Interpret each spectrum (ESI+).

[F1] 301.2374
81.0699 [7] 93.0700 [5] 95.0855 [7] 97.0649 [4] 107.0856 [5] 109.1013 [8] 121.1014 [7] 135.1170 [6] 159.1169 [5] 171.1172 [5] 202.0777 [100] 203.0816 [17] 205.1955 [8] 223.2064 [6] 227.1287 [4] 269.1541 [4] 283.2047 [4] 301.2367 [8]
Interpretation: Ion formula C17H33O4+; adduct and structure open. This ion alone may not settle the call. Much of the strong signal is not assigned to this ion. Eluted at 623 s.

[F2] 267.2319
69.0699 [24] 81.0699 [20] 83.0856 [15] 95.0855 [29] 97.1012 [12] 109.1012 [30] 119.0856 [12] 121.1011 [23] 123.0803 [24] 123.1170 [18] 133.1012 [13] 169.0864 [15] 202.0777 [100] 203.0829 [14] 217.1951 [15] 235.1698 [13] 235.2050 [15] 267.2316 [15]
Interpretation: Mass differences fit CH4O to 235.2050. Ion C17H31O2+, likely [M+H]+ of C17H30O2; structure open. Confidence 0.94. Eluted at 623 s.

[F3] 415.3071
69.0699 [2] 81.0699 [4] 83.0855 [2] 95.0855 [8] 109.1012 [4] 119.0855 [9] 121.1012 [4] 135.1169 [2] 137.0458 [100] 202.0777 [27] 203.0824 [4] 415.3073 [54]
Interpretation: Low-mass fragments fit 137.0458 C5H5N4O+, 119.0855 C9H11+, 95.0855 C7H11+. Ranked ion formulas (unconfirmed): C24H39N4O2+ (score 0.38, explains 96%). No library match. Eluted at 624 s.

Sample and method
Listed for the study as a whole: Synechococcus, environmental samples
Instrument: Orbitrap Exploris 480
Sample metadata: method: Pos mode, MS2, Orbitrap Exploris 480, C18; material: DOM extract with medium algal extract (15 ug)
Study: DOM Interlab Ring Trial LCMS - Lab 26
Tags: LCMS, DOM, Algal, Interlab
MassIVE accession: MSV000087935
